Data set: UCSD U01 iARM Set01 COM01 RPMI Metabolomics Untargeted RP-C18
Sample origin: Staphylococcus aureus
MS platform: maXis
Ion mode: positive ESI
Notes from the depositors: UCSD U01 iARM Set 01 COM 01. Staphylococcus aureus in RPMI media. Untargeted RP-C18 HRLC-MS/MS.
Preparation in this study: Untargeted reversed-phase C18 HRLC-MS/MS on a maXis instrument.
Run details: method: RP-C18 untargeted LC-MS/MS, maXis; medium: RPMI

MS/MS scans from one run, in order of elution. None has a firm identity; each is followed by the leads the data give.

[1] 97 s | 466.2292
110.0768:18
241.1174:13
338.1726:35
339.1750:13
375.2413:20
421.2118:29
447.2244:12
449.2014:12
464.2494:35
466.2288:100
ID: Precursor loses NH3 to 449.2014. Likely formula C19H33N5O7 ([M+Na]+, ion C19H33N5NaO7+). Confidence 0.80.

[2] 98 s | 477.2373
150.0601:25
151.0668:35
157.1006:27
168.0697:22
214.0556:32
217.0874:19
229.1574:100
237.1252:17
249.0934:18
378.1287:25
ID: Likely formula C20H36N4O7S ([M+H]+, ion C20H37N4O7S+). This scan alone may not settle the call. Confidence 0.71.

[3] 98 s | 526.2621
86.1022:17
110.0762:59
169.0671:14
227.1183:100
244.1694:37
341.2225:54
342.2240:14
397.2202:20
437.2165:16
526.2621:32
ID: Precursor loses C5H7NO3 to 397.2202. Tentatively CC(C)CC(NC(=O)CNC(=O)C(N)CCC(=O)O)C(=O)NC(Cc1cnc[nH]1)C(=O)NC(C)C(=O)O or a related isomer (C22H35N7O8, [M+H]+). Likely class: Polypeptides. Confidence 0.52.
Ranked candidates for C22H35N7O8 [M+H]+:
CC(C)CC(NC(=O)CNC(=O)C(N)CCC(=O)O)C(=O)NC(Cc1cnc[nH]1)C(=O)NC(C)C(=O)O, p=0.24
CCC(C)C(NC(=O)CNC(=O)C(N)CCC(=O)O)C(=O)NC(Cc1cnc[nH]1)C(=O)NC(C)C(=O)O (in silico), p=0.03
not listed, p=0.73

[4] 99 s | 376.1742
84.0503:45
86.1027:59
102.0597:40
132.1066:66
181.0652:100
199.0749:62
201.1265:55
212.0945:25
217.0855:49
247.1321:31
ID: Precursor loses C5H7NO3 to 247.1321. No confident formula. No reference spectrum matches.

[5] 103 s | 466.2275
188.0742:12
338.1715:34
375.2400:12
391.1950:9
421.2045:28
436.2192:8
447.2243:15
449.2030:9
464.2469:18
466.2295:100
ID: Precursor loses NH3 to 449.2030, CH2O to 436.2192, CH3NO to 421.2045, C2H5NO2 to 391.1950. Likely formula C19H33N5O7 ([M+Na]+, ion C19H33N5NaO7+). Confidence 0.77.

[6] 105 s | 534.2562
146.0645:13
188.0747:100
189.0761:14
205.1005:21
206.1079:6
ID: Best ion formula, uncertain: C25H36N5O8+. This scan alone may not settle the call.

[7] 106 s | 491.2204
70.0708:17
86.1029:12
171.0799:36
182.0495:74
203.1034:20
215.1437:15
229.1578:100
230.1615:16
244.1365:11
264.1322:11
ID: Likely formula C20H34N4O8S ([M+H]+, ion C20H35N4O8S+). This scan alone may not settle the call. Confidence 0.71.

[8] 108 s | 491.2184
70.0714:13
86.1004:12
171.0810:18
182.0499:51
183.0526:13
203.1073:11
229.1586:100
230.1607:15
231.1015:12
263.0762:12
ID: Likely formula C20H34N4O8S ([M+H]+, ion C20H35N4O8S+). This scan alone may not settle the call. Confidence 0.78.
